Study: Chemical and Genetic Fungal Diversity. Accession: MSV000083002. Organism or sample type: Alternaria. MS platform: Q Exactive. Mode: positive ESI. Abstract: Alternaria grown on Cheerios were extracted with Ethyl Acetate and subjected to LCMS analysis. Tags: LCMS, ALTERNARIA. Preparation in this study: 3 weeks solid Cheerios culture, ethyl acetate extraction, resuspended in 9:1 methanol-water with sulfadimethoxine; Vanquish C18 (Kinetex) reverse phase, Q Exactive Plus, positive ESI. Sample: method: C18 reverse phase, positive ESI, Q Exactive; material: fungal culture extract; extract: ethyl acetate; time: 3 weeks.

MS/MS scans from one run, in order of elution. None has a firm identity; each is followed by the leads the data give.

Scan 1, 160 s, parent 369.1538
{"peakList": [[229.141, 187], [181.086, 999, "C10H13O3+"], [153.054, 200, "C8H9O3+"], [135.044, 332, "C8H7O2+"], [115.075, 492, "C6H11O2+"], [107.049, 284, "C7H7O+"], [97.065, 187, "C6H9O+"], [81.033, 190, "C5H5O+"], [79.054, 251, "C6H7+"], [55.054, 153, "C4H7+"]]}
Annotation: Likely formula C18H24O8 ([M+H]+, ion C18H25O8+). Confidence 0.75.

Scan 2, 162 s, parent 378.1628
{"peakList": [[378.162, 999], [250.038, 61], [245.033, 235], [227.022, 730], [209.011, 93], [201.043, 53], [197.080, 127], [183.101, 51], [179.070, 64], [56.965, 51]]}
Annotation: Composition C16H25N3NaO6+; not identified further. This ion alone may not settle the call.

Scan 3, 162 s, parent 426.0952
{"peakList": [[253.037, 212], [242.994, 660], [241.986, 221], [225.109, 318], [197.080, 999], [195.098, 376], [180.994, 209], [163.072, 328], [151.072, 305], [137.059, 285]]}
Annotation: By mass alone: 137.059 C8H9O2+. No confident formula. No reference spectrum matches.

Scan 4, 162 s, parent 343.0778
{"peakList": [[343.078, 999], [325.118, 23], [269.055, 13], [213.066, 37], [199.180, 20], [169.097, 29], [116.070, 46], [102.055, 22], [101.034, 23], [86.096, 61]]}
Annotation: By mass alone: 169.097 C8H13N2O2+, 116.070 C5H10NO2+, 102.055 C4H8NO2+, 101.034 C3H5N2O2+, 86.096 C5H12N+. Possible markers: 86.096 (leucine or isoleucine immonium). No confident formula. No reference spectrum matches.

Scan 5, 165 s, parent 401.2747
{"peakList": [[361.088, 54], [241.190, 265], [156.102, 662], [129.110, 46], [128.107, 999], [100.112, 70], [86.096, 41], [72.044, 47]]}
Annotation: Tentative formulas, best first: C19H37N4O5+, score 0.82. Top candidate: [M+H]+ of C19H36N4O5. Assuming C19H37N4O5+: fragment formulas: 241.190 C13H25N2O2+, 156.102 C8H14NO2+, 128.107 C7H14NO+, 100.112 C6H14N+, 86.096 C5H12N+, 72.044 C3H6NO+. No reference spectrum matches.

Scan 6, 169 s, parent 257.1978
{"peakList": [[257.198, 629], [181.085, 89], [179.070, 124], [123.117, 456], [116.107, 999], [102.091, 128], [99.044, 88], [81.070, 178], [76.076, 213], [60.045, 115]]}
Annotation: By mass alone: 123.117 C9H15+, 116.107 C6H14NO+, 102.091 C5H12NO+, 81.070 C6H9+, 76.076 C3H10NO+, 60.045 C2H6NO+. No confident formula. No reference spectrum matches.

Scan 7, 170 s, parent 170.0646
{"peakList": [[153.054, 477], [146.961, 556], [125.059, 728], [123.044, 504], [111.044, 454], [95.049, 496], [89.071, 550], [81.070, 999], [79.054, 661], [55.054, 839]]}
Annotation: By mass alone: 95.049 C6H7O+, 81.070 C6H9+, 79.054 C6H7+, 55.054 C4H7+. No confident formula. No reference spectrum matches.

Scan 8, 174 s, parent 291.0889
{"peakList": [[199.096, 407, "C10H15O4+ (C2H4O2S lost)"], [181.085, 635, "C10H13O3+"], [163.075, 305, "C10H11O2+"], [135.080, 298, "C9H11O+"], [123.044, 442, "C7H7O2+"], [99.080, 999, "C6H11O+"], [85.028, 405, "C4H5O2+"], [81.070, 653, "C6H9+"], [79.054, 338, "C6H7+"], [57.034, 321, "C3H5O+"]]}
Annotation: Likely formula C12H18O6S ([M+H]+, ion C12H19O6S+). Confidence 0.81.
